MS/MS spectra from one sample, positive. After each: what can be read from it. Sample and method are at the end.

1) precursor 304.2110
{"peaks": {"58.0659": [100, "C3H8N+"],"113.0601": [44, "C6H9O2+"],"140.1439": [40, "C9H18N+"],"111.1175": [33, "C8H15+"],"57.0708": [24, "C4H9+"],"169.0868": 22,"273.2241": 18,"76.9262": 17,"127.0757": [16, "C7H11O2+"],"115.0751": [15, "C6H11O2+"],"59.0562": 15,"69.0701": [14, "C5H9+"],"99.0807": [14, "C6H11O+"],"172.8587": 14,"198.9489": 14,"64.0324": 13,"103.0400": [13, "C4H7O3+"]}}
Call: Ion formula probably C15H30NO5+. It comes off at 680 s. CE 30.

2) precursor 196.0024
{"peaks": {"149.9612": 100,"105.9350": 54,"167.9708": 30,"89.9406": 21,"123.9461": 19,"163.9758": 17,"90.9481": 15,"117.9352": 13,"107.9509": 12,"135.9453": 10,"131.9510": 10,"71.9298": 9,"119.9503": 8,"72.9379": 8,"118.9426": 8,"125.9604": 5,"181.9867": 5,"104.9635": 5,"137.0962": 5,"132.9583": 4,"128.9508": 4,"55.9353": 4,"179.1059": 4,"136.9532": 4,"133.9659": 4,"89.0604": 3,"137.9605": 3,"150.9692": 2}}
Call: Reads as inorganic or metal-containing ion. It comes off at 681 s. CE 30.

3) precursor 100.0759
{"peaks": {"100.0759": [100, "precursor"],"83.0860": 11,"55.0551": [8, "C4H7+ loss of CH3NO"],"58.0298": [3, "C2H4NO+ loss of C3H6"],"69.0341": [3, "C4H5O+ loss of CH5N"],"72.0451": [3, "C3H6NO+ loss of C2H4"],"70.9948": 2,"56.0502": [2, "C3H6N+ loss of C2H4O"],"82.0655": [2, "C5H8N+ loss of H2O"],"59.0501": [1, "C3H7O+ loss of C2H3N"],"53.0287": 1}}
Call: Ion formula probably C5H10NO+. It comes off at 682 s. CE 30.

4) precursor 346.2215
{"peaks": {"58.0659": [100, "C3H8N+"],"140.1440": [67, "C9H18N+"],"88.0762": [18, "C4H10NO+"],"57.0708": [17, "C4H9+"],"123.0815": [11, "C8H11O+"],"97.0653": [11, "C6H9O+"],"272.7194": 10,"139.0753": [9, "C8H11O2+"],"266.1594": 9,"111.0809": [8, "C7H11O+"],"68.9190": 8,"141.1469": 8}}
Call: Ion formula probably C17H32NO6+. It comes off at 682 s. CE 30.

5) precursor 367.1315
{"peaks": {"160.0428": [100, "C6H10NO2S+ (*C1NC(C(=O)O)C(C)(C)S1)"],"217.0634": 47,"90.0555": [22, "C3H8NO2+"],"220.0419": 19,"116.0708": [11, "C5H10NO2+"],"335.1082": 9,"114.0377": [8, "C5H8NS+"],"58.0659": [7, "C3H8N+"],"91.0548": [7, "C7H7+ benzyl/tropylium"],"70.0661": [6, "C4H8N+"],"234.0577": 6,"176.0712": [6, "C10H10NO2+"],"203.0815": [5, "C11H11N2O2+"],"140.1438": [5, "C9H18N+"],"200.0364": 5,"317.0934": 4,"208.0968": 4,"232.0632": 4,"161.0464": 3,"218.0494": 3,"172.0420": 3}}
Call: [M+H]+ of C17H22N2O5S, probably COC(=O)C(NC(=O)Cc1ccccc1)C1NC(C(=O)O)C(C)(C)S1. It comes off at 683 s. CE 30.
Possible structures for C17H22N2O5S [M+H]+ (probability): COC(=O)C(NC(=O)Cc1ccccc1)C1NC(C(=O)O)C(C)(C)S1, p=0.72; none of these, p=0.28

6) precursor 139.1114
{"peaks": {"97.0653": [100, "C6H9O+ loss of C3H6"],"71.0101": 65,"69.0706": [63, "C5H9+ loss of C4H6O"],"80.0624": 59}}
Call: Composition C9H15O+; not identified further. It comes off at 683 s. CE 30.
Possible structures (probability): Allyl hexanoate, C=CCOC(=O)CCCCC as [M+H-H2O]+, p=0.30; 2-propan-2-yloxyhexa-1,3,5-triene, C=CC=CC(=C)OC(C)C as [M+H]+, p=0.05; 3-ethenylidene-2-methylhex-5-en-1-ol, C=C=C(CC=C)C(C)CO as [M+H]+, p=0.03; 3-methyl-2-propan-2-ylcyclopent-2-en-1-one, CC1=C(C(C)C)C(=O)CC1 as [M+H]+, p=0.03; none of these, p=0.59

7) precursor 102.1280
{"peaks": {"102.1285": [100, "precursor"],"74.0970": [14, "C4H12N+ loss of C2H4"],"58.0660": [6, "C3H8N+ loss of C3H8"],"72.0818": [3, "C4H10N+ loss of C2H6"],"57.0708": [1, "C4H9+ loss of C2H7N"],"71.0498": 1,"87.0681": 1}}
Call: [M+H]+ of C6H15N, probably Triethylamine, CCN(CC)CC. It comes off at 684 s. CE 30.
Possible structures for C6H15N [M+H]+ (probability): Triethylamine, CCN(CC)CC, p=0.77; none of these, p=0.23

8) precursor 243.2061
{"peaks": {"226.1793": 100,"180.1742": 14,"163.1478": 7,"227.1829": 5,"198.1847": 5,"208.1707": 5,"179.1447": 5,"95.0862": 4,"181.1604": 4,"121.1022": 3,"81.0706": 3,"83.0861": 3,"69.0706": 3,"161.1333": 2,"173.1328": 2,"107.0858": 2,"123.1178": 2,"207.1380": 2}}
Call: Ion formula probably C13H27N2O2+. The call may need more than this one scan. It comes off at 684 s. CE 30.

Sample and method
Source: Homo sapiens
Acquired on: Agilent 6545 QTOF
Extract: 80% methanol
Strain: MDA-MB-231
Genotype: KDM2B knockdown (shKDM2B)
Material: breast cancer cells
Run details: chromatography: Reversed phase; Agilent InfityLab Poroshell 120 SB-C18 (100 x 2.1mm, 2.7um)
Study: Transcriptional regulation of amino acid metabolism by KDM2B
